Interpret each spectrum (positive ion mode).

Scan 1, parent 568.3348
• 70.066 → 1.000 "C4H8N+"
• 229.155 → 0.257 "C11H21N2O3+"
• 169.134 → 0.239 "C9H17N2O+"
• 226.144 → 0.146 "C12H20NO3+"
• 198.149 → 0.121 "C11H20NO2+"
• 86.097 → 0.095 "C5H12N+"
• 568.343 → 0.085
• 183.150 → 0.067 "C10H19N2O+"
• 328.224 → 0.066 "C16H30N3O4+"
• 212.104 → 0.043 "C9H14N3O3+"
• 211.145 → 0.032
• 129.103 → 0.028
• 338.134 → 0.027
• 197.129 → 0.026
• 110.072 → 0.025
• 72.082 → 0.025
• 303.755 → 0.024
• 357.250 → 0.023
• 309.145 → 0.023
• 437.204 → 0.023
• 175.907 → 0.023
• 537.448 → 0.022
• 528.564 → 0.021
• 384.092 → 0.020
Result: Tentatively CCC(C)C(NC(=O)C1CCCN1C(=O)C(NC(=O)C1CCCN1C(=O)C(N)CCC(=O)O)C(C)CC)C(=O)O or a related isomer (C27H45N5O8, [M+H]+). Eluted at 7.6 min.

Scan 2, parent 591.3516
• 70.066 → 1.000 "C4H8N+"
• 211.145 → 0.880 "C11H19N2O2+"
• 135.056 → 0.812 "C7H7N2O+"
• 183.150 → 0.632 "C10H19N2O+"
• 116.071 → 0.433 "C5H10NO2+"
• 153.066 → 0.411 "C7H9N2O2+"
• 266.151 → 0.399 "C13H20N3O3+"
• 326.209 → 0.339 "C16H28N3O4+"
• 86.097 → 0.323 "C5H12N+"
• 248.139 → 0.297 "C13H18N3O2+"
• 591.354 → 0.190 "C29H47N6O7+ precursor"
• 220.145 → 0.094 "C12H18N3O+"
• 169.133 → 0.093 "C9H17N2O+"
• 84.081 → 0.080 "C5H10N+"
• 229.155 → 0.079 "C11H21N2O3+"
• 129.103 → 0.079 "C6H13N2O+"
• 123.056 → 0.074 "C6H7N2O+"
• 197.129 → 0.074 "C10H17N2O2+"
• 584.391 → 0.072
• 476.290 → 0.071
• 349.872 → 0.068
• 504.112 → 0.067
• 378.993 → 0.066
• 364.026 → 0.065
• 340.372 → 0.063
• 259.848 → 0.061
• 353.149 → 0.060
• 338.698 → 0.059
Result: Tentative composition C29H47N6O7+. Eluted at 7.6 min.

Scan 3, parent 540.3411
• 70.066 → 1.000 "C4H8N+"
• 183.150 → 0.427 "C10H19N2O+"
• 86.097 → 0.366 "C5H12N+"
• 211.145 → 0.266 "C11H19N2O2+"
• 427.256 → 0.169 "C20H35N4O6+ loss of C6H11NO"
• 98.061 → 0.146 "C5H8NO+"
• 126.055 → 0.115 "C6H8NO2+"
• 330.203 → 0.091 "C15H28N3O5+"
• 312.192 → 0.046 "C15H26N3O4+"
• 195.114 → 0.046 "C10H15N2O2+"
• 540.341 → 0.045 "C26H46N5O7+ precursor"
• 233.150 → 0.043 "C10H21N2O4+"
• 308.197 → 0.040
• 215.139 → 0.032
• 326.207 → 0.023
• 167.118 → 0.022
Result: Tentatively CCC(C)C(N)C(=O)N1CCCC1C(=O)N1CCCC1C(=O)NC(CC(C)C)C(=O)NC(C(=O)O)C(C)O or a related isomer (C26H45N5O7, [M+H]+). Likely class: Polypeptides. Eluted at 7.6 min.
Structure candidates for C26H45N5O7 [M+H]+, most likely first: CCC(C)C(N)C(=O)N1CCCC1C(=O)N1CCCC1C(=O)NC(CC(C)C)C(=O)NC(C(=O)O)C(C)O 28%; CCC(C)C(N)C(=O)N1CCCC1C(=O)N1CCCC1C(=O)NC(C(=O)NC(C(=O)O)C(C)O)C(C)CC (in silico) 3%; CC(C)CC(N)C(=O)N1CCCC1C(=O)N1CCCC1C(=O)NC(CC(C)C)C(=O)NC(C(=O)O)C(C)O (in silico) 3%; something else 66%

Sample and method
Organism: Pseudomonas donghuensis
Instrument: Q Exactive
Preparation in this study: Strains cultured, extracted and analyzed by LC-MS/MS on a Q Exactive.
Run details: strain: HYS
Study: Tiny Earth JGI strains Batch 1
Tags: Tiny Earth, JGI, Antibiotic Discovery
MassIVE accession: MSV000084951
